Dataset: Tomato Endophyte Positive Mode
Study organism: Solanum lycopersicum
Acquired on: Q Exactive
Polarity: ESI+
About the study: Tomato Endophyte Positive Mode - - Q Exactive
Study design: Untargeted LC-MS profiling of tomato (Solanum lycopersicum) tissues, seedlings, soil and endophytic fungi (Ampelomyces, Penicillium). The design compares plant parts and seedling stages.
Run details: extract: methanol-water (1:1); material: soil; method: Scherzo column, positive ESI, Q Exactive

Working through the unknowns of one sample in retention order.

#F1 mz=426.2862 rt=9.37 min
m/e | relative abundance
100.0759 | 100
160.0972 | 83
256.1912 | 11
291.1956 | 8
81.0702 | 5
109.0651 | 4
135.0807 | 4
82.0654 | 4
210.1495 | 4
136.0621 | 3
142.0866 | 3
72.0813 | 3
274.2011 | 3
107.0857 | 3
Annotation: Ion formula probably C23H40NO6+. Estimated probability 0.57.
Peak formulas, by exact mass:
  81.0702 = C6H9+
  82.0654 = C5H8N+
  100.0759 = C5H10NO+
  109.0651 = C7H9O+
  135.0807 = C9H11O+
  160.0972 = C7H14NO3+
  210.1495 = C12H20NO2+
  256.1912 = C14H26NO3+
  291.1956 = C18H27O3+

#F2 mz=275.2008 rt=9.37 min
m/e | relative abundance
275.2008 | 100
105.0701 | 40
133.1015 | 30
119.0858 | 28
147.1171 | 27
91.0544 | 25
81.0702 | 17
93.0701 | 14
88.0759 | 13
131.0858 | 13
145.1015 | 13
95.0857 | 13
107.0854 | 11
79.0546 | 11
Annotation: Low-mass fragments fit 147.1171 C11H15+, 145.1015 C11H13+, 133.1015 C10H13+, 131.0858 C10H11+, 119.0858 C9H11+, 107.0854 C8H11+, 105.0701 C8H9+, 95.0857 C7H11+, 93.0701 C7H9+, 91.0544 C7H7+, 81.0702 C6H9+, 79.0546 C6H7+. Possible markers: 91.0544 (benzyl or tropylium). Formula: undetermined. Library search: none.

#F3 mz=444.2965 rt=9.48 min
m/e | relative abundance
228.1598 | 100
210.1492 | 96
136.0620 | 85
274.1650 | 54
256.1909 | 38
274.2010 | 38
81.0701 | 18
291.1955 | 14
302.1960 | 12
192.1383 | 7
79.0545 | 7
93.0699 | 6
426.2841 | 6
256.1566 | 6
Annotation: Ion C23H42NO7+, likely [M+H]+ of C23H41NO7; structure open. Estimated probability 0.78.
Peak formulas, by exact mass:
  79.0545 = C6H7+
  81.0701 = C6H9+
  93.0699 = C7H9+
  192.1383 = C12H18NO+
  210.1492 = C12H20NO2+
  228.1598 = C12H22NO3+
  256.1909 = C14H26NO3+
  274.1650 = C13H24NO5+
  274.2010 = C14H28NO4+
  302.1960 = C15H28NO5+
  426.2841 = C23H40NO6+ loss of H2O

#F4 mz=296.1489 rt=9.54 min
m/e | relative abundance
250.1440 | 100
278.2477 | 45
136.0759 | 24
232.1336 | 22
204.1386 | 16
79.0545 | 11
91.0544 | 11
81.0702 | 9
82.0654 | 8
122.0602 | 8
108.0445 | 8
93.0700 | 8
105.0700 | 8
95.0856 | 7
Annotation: Ion C15H22NO5+, likely [M+H]+ of C15H21NO5; structure open. Estimated probability 0.84.
Peak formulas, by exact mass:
  79.0545 = C6H7+
  81.0702 = C6H9+
  82.0654 = C5H8N+
  91.0544 = C7H7+
  93.0700 = C7H9+
  95.0856 = C7H11+
  105.0700 = C8H9+
  108.0445 = C6H6NO+
  122.0602 = C7H8NO+
  136.0759 = C8H10NO+
  204.1386 = C13H18NO+ loss of C2H4O4
  232.1336 = C14H18NO2+ loss of CH2O2 + H2O
  250.1440 = C14H20NO3+ loss of CH2O2

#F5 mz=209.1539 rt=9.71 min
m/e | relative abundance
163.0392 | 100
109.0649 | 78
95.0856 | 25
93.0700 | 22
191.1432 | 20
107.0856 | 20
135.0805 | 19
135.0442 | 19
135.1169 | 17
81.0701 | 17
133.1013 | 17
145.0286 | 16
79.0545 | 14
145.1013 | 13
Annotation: Composition C13H21O2+; not identified further. Estimated probability 1.00.
Peak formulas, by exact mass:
  79.0545 = C6H7+
  81.0701 = C6H9+
  93.0700 = C7H9+
  95.0856 = C7H11+
  107.0856 = C8H11+
  109.0649 = C7H9O+
  133.1013 = C10H13+ loss of C3H8O2
  135.0805 = C9H11O+ loss of C4H10O
  135.1169 = C10H15+ loss of C3H6O2
  145.1013 = C11H13+ loss of C2H8O2
  191.1432 = C13H19O+ loss of H2O

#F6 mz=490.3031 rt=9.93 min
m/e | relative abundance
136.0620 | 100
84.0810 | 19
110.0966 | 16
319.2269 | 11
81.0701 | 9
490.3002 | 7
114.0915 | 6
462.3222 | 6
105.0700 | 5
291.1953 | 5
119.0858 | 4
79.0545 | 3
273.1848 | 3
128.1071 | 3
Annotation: Low-mass fragments fit 136.0620 C5H6N5+, 114.0915 C6H12NO+, 110.0966 C7H12N+, 105.0700 C8H9+, 84.0810 C5H10N+, 81.0701 C6H9+. Possible markers: 136.0620 (protonated adenine), 84.0810 (lysine or pipecolate immonium). Candidate ion formulas, none certain: C25H40N5O5+ (score 0.31, explains 90%). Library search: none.

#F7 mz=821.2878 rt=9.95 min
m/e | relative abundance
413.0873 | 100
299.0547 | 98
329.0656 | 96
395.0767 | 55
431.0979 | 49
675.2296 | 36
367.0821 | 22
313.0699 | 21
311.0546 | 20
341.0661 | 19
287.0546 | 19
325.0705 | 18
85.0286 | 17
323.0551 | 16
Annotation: Ion formula probably C39H49O19+. Estimated probability 0.63.
Peak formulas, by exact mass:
  85.0286 = C4H5O2+
  287.0546 = C15H11O6+
  299.0547 = C16H11O6+
  311.0546 = C17H11O6+
  313.0699 = C17H13O6+
  323.0551 = C18H11O6+
  325.0705 = C18H13O6+
  329.0656 = C17H13O7+
  341.0661 = C18H13O7+
  367.0821 = C20H15O7+
  395.0767 = C21H15O8+
  413.0873 = C21H17O9+
  431.0979 = C21H19O10+
  675.2296 = C33H39O15+

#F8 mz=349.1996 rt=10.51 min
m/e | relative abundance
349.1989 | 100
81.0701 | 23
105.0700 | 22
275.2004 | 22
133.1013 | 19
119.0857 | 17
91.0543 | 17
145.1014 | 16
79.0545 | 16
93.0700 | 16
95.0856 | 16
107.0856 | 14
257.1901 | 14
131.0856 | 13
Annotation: Ion C18H30NaO5+, likely [M+Na]+ of C18H30O5; structure open. Estimated probability 0.80.
Peak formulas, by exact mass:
  79.0545 = C6H7+
  81.0701 = C6H9+
  91.0543 = C7H7+
  93.0700 = C7H9+
  95.0856 = C7H11+
  105.0700 = C8H9+
  107.0856 = C8H11+
  119.0857 = C9H11+
  131.0856 = C10H11+
  133.1013 = C10H13+
  145.1014 = C11H13+
  257.1901 = C18H25O+ loss of H5NaO4
  275.2004 = C18H27O2+ loss of H3NaO3
  349.1989 = precursor
